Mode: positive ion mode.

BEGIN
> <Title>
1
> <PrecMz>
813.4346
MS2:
1) [79.0548,14] [C6H7+]
2) [81.0341,17] [C5H5O+]
3) [81.0705,36] [C6H9+]
4) [95.0498,11] [C6H7O+]
5) [99.0811,11] [C6H11O+]
6) [109.0651,18] [C7H9O+]
7) [127.0756,14] [C7H11O2+]
8) [300.2646,15] [C16H34N3O2+]
9) [442.3277,100] [C23H44N3O5+]
10) [443.3314,33]
END
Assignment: Tentative composition C36H61N8O13+. This spectrum alone may not be enough to confirm it. RT 6.0 min.

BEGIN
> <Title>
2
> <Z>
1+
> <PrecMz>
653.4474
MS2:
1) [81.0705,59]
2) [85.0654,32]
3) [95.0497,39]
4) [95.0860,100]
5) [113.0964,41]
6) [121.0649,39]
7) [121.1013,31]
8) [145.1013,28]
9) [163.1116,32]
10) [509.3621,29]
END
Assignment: Small ions: 163.1116 C11H15O+, 145.1013 C11H13+, 121.0649 C8H9O+, 113.0964 C7H13O+, 95.0860 C7H11+, 95.0497 C6H7O+, 85.0654 C5H9O+, 81.0705 C6H9+. Ranked ion formulas (unconfirmed): C34H61N4O8+ 0.09. RT 4.3 min.

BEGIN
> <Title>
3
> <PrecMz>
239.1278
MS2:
1) [119.0858,55] [C9H11+]
2) [123.0807,65]
3) [133.1013,54]
4) [147.1169,63] [C11H15+]
5) [175.1481,100]
6) [179.1067,56] [C11H15O2+]
7) [193.1225,82] [C12H17O2+]
8) [221.1176,59] [C13H17O3+]
9) [221.1533,75]
10) [239.1269,62] [C13H19O4+ precursor]
END
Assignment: Ion formula C13H19O4+; adduct and structure open. RT 5.6 min.

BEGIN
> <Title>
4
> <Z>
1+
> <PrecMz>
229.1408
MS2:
1) [95.0860,7] [C7H11+]
2) [107.0859,8] [C8H11+]
3) [109.0652,7] [C7H9O+]
4) [109.1016,9] [C8H13+]
5) [123.0807,8]
6) [147.1169,12]
7) [151.1119,7] [C10H15O+]
8) [193.1225,15]
9) [211.1331,8]
10) [229.1412,100] [C10H22NaO4+ precursor]
END
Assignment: Ion formula C10H22NaO4+; adduct and structure open. Likely class: Organooxygen compounds. This ion alone may not settle the call. RT 5.3 min.

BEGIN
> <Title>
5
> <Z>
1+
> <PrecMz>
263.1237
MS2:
1) [99.0445,12] [C5H7O2+]
2) [101.0601,100] [C5H9O2+]
3) [109.0652,12] [C7H9O+]
4) [123.0806,19]
5) [147.0804,12]
6) [165.0910,25]
7) [182.0938,12]
8) [183.1016,52]
9) [245.1536,13]
10) [263.1252,64] [C10H19N2O6+ precursor]
END
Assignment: Tentative composition C10H19N2O6+. This spectrum alone may not be enough to confirm it. RT 6.0 min.

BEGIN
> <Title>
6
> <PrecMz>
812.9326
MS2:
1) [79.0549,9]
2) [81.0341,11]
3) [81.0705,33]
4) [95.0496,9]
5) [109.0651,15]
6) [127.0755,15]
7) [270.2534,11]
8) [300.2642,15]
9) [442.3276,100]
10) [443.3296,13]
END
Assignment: Small ions: 127.0755 C7H11O2+, 109.0651 C7H9O+, 95.0496 C6H7O+, 81.0705 C6H9+, 81.0341 C5H5O+, 79.0549 C6H7+. RT 6.0 min.

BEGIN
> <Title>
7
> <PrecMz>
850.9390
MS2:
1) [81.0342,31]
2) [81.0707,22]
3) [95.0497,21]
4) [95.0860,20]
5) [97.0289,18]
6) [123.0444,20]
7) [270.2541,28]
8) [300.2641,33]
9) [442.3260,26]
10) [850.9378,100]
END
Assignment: Small ions: 123.0444 C7H7O2+, 97.0289 C5H5O2+, 95.0860 C7H11+, 95.0497 C6H7O+. RT 6.0 min.

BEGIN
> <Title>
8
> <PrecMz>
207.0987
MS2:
1) [81.0705,4] [C6H9+]
2) [99.0808,3]
3) [117.0912,13] [C6H13O2+]
4) [119.0856,4]
5) [131.1067,100] [C7H15O2+]
6) [147.1169,3]
7) [149.0960,3]
8) [161.0958,4]
9) [179.1063,4]
10) [207.0993,51] [C10H16NaO3+ precursor]
END
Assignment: Tentative composition C10H16NaO3+. This ion alone may not settle the call. RT 4.5 min.

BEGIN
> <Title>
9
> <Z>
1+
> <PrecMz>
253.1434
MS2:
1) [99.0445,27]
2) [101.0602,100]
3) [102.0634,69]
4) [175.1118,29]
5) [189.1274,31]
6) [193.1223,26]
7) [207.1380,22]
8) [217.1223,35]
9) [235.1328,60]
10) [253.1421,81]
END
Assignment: Losses from the precursor: H2O to 235.1328, 2 H2O to 217.1223, C2H4O2 to 193.1223, CH2O2 + H2O to 189.1274. Small ions: 101.0602 C5H9O2+, 99.0445 C5H7O2+. RT 5.0 min.

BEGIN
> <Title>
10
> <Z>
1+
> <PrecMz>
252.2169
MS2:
1) [89.0603,64] [C4H9O2+]
2) [101.0601,100] [C5H9O2+]
3) [133.0854,25]
4) [151.0973,23] [C6H15O4+]
5) [207.1590,91] [C10H23O4+]
6) [229.0742,78]
7) [234.1214,24]
8) [234.1585,28]
9) [234.1862,21]
10) [247.0858,22]
END
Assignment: Tentative composition C12H30NO4+. RT 5.2 min.

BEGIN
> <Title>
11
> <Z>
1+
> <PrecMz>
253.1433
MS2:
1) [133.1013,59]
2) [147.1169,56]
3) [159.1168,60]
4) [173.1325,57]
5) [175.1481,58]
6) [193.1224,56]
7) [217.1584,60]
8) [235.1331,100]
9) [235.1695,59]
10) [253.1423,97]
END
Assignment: Losses from the precursor: H2O to 235.1331, C2H4O2 to 193.1224. Small ions: 173.1325 C13H17+, 159.1168 C12H15+, 147.1169 C11H15+. RT 6.0 min.

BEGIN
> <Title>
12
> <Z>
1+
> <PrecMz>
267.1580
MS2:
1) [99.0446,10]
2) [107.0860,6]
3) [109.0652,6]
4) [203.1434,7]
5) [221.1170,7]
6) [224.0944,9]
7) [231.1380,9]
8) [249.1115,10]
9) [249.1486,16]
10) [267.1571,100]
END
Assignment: Losses from the precursor: H2O to 249.1486, 2 H2O to 231.1380, C2H6O to 221.1170, CH2O2 + H2O to 203.1434. Small ions: 109.0652 C7H9O+, 107.0860 C8H11+, 99.0446 C5H7O2+. RT 4.7 min.

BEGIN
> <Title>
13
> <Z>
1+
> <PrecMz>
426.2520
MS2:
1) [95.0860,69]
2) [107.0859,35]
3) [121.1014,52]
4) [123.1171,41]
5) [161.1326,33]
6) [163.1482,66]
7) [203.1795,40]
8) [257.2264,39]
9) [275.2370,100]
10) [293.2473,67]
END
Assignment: Small ions: 163.1482 C12H19+, 161.1326 C12H17+, 123.1171 C9H15+, 107.0859 C8H11+, 95.0860 C7H11+. RT 5.8 min.

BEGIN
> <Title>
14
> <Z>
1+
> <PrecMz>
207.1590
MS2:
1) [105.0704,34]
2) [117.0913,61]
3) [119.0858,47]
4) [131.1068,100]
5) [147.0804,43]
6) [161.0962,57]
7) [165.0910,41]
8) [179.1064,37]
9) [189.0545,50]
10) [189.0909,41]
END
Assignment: C10H23O4+; most likely C10H22O4 as [M+H]+. No structure assigned. RT 4.3 min.

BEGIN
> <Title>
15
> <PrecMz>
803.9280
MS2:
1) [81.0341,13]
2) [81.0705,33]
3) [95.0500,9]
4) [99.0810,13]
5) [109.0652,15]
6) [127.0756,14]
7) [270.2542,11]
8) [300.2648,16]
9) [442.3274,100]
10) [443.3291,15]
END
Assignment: Small ions: 127.0756 C7H11O2+, 109.0652 C7H9O+, 99.0810 C6H11O+, 81.0705 C6H9+, 81.0341 C5H5O+. RT 6.0 min.

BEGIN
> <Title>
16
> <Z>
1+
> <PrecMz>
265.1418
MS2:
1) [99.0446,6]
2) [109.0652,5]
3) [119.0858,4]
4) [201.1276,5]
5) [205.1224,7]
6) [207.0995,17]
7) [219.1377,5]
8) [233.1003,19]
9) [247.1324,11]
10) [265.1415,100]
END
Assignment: Losses from the precursor: H2O to 247.1324, CH2O2 to 219.1377, C2H4O2 to 205.1224. Small ions: 119.0858 C9H11+, 109.0652 C7H9O+, 99.0446 C5H7O2+. RT 5.2 min.

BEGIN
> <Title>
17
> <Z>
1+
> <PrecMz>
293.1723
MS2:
1) [101.0602,75] [C5H9O2+]
2) [111.0808,5] [C7H11O+]
3) [123.0806,3]
4) [149.0234,4]
5) [195.1016,4] [C11H15O3+]
6) [209.1075,3]
7) [213.1121,5] [C11H17O4+]
8) [251.1180,7]
9) [275.1628,9] [C15H24NaO3+]
10) [293.1727,100] [C15H26NaO4+ precursor]
END
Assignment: C15H26NaO4+; most likely C15H26O4 as [M+Na]+. No structure assigned. RT 6.2 min.

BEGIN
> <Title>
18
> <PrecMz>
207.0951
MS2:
1) [105.0703,5] [C8H9+]
2) [119.0858,6] [C9H11+]
3) [133.1012,4]
4) [147.1168,7] [C11H15+]
5) [149.0961,11]
6) [151.0325,100] [C7H7N2S+]
7) [161.1326,6]
8) [179.0340,10]
9) [189.1274,8]
10) [207.0954,18] [C11H15N2S+ precursor]
END
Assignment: C11H15N2S+; most likely C11H14N2S as [M+H]+. No structure assigned. RT 6.7 min.

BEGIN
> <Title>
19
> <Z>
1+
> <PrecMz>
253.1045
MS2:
1) [99.0445,9] [C5H7O2+]
2) [109.0652,9] [C7H9O+]
3) [119.0859,8] [C9H11+]
4) [175.1119,9]
5) [193.0858,9] [C11H13O3+]
6) [207.1014,12]
7) [217.1225,10]
8) [235.0960,15]
9) [235.1328,17]
10) [253.1052,100] [C11H18NaO5+ precursor]
END
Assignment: Ion formula C11H18NaO5+; adduct and structure open. This ion alone may not settle the call. RT 4.2 min.

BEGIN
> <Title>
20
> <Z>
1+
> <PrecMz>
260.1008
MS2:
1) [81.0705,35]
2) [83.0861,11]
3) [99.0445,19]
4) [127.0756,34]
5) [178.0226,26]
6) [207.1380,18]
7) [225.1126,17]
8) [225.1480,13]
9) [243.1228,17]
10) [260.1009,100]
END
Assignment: Small ions: 127.0756 C7H11O2+, 99.0445 C5H7O2+, 83.0861 C6H11+, 81.0705 C6H9+. RT 5.2 min.

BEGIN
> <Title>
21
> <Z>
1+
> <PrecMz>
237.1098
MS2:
1) [95.0495,7] [C6H7O+]
2) [135.0806,7]
3) [145.1013,8] [C11H13+]
4) [149.0961,10] [C10H13O+]
5) [177.0912,12] [C11H13O2+]
6) [191.1066,16]
7) [219.0661,8]
8) [219.1016,16]
9) [219.1372,9]
10) [237.1103,100] [C11H18NaO4+ precursor]
END
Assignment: Tentative composition C11H18NaO4+. RT 4.3 min.

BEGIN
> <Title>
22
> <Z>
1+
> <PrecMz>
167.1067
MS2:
1) [84.9603,100]
2) [93.0704,20] [C7H9+]
3) [95.0497,16] [C6H7O+]
4) [102.9707,24]
5) [107.0859,83] [C8H11+]
6) [109.0652,41] [C7H9O+]
7) [120.9811,13]
8) [121.1014,36]
9) [149.0962,30] [C10H13O+]
10) [167.1067,22] [C10H15O2+ precursor]
END
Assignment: Ion formula C10H15O2+; adduct and structure open. Possibly formed in the source. RT 4.1 min.

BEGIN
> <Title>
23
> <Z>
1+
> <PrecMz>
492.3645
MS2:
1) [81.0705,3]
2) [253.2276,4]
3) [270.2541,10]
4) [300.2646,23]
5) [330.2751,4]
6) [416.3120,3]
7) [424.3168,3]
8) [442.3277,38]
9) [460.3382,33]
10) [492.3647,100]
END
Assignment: Small ions: 81.0705 C6H9+. RT 6.3 min.

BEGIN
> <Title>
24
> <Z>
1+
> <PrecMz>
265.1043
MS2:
1) [87.0447,10] [C4H7O2+]
2) [99.0446,6] [C5H7O2+]
3) [101.0602,12] [C5H9O2+]
4) [109.0652,6] [C7H9O+]
5) [131.0704,8] [C6H11O3+]
6) [205.0853,6]
7) [205.1226,8]
8) [247.0954,5] [C12H16NaO4+]
9) [247.1331,11]
10) [265.1052,100] [C12H18NaO5+ precursor]
END
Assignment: C12H18NaO5+; most likely C12H18O5 as [M+Na]+. No structure assigned. RT 4.5 min.

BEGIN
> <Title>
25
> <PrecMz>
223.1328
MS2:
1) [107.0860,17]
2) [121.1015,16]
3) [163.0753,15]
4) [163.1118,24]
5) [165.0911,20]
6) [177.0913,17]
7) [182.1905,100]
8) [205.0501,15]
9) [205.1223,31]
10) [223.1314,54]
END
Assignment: Losses from the precursor: H2O to 205.1223, C2H6O to 177.0913, C2H4O2 to 163.1118. Small ions: 163.1118 C11H15O+, 107.0860 C8H11+. RT 4.6 min.

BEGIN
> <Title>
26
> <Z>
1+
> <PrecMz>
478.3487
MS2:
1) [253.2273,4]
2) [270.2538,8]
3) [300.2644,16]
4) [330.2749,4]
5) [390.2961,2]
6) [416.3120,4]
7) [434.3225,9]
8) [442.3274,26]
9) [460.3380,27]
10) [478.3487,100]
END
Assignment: Ranked ion formulas (unconfirmed): C23H48N3O7+ 0.29. RT 5.7 min.

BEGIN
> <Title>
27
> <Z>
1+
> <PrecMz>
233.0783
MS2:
1) [95.0862,5] [C7H11+]
2) [105.0702,6] [C8H9+]
3) [123.0807,6]
4) [145.1012,6]
5) [151.0754,11] [C9H11O2+]
6) [173.0964,5]
7) [175.1117,5]
8) [215.1078,5]
9) [215.1442,6]
10) [233.0787,100] [C11H14NaO4+ precursor]
END
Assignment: [M+Na]+ of C11H14O4; best candidate, uncertain: 2-(2-Hydroxyethoxy)ethyl benzoate, O=C(OCCOCCO)c1ccccc1. Likely class: Benzene and substituted derivatives. This ion alone may not settle the call. RT 5.5 min.

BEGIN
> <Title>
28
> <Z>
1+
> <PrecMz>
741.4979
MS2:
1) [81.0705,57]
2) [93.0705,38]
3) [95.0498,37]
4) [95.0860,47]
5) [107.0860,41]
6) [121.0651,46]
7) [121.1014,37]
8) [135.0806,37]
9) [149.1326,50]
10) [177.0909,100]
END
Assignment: Small ions: 149.1326 C11H17+, 121.0651 C8H9O+, 107.0860 C8H11+, 95.0860 C7H11+, 95.0498 C6H7O+, 93.0705 C7H9+, 81.0705 C6H9+. RT 4.7 min.

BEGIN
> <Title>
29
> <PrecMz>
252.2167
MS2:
1) [80.0501,15]
2) [94.0656,36]
3) [117.0913,100] [C6H13O2+]
4) [118.0946,85]
5) [131.1068,52] [C7H15O2+]
6) [176.1358,15]
7) [194.1545,23]
8) [207.1591,45] [C10H23O4+]
9) [220.1696,41]
10) [234.1843,13]
END
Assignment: Tentative composition C12H30NO4+. This scan alone may not settle the call. RT 4.4 min.

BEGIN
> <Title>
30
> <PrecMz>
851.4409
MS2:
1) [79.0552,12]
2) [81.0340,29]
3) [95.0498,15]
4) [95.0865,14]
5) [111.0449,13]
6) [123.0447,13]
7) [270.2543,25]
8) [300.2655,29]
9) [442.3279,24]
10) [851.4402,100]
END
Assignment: Small ions: 123.0447 C7H7O2+, 95.0498 C6H7O+, 81.0340 C5H5O+. RT 6.0 min.

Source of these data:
Study organism: Lingulodinium
Acquired on: Q Exactive
Run details: method: positive mode; material: sea spray aerosol (PPL extracted); setting: coastal pier, red tide bloom
Dataset: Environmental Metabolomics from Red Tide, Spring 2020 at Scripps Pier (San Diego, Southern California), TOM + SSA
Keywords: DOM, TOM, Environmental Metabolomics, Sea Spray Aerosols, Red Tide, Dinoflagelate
